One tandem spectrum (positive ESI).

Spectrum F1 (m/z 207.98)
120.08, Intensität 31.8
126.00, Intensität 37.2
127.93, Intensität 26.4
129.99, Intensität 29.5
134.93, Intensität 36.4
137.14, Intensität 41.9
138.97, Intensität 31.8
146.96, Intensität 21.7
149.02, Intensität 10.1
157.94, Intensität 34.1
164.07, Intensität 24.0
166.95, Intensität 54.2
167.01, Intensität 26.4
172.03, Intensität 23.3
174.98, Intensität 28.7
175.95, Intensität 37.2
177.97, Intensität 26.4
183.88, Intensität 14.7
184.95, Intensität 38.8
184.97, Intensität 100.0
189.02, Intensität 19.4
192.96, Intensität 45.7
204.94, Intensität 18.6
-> Reads as inorganic or metal-containing ion. Eluted at 25.6 min.

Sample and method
Organism: Mus musculus
Acquired on: maXis
Study design: Mass spectrometry of mouse samples from a maternal immune stimulation model of autism. Samples cover feces, intestine, cecum, brain and serum, plus plant feed and control runs.
This injection: material: brain
Title: Autism MIA mouse model 20140808
Accession: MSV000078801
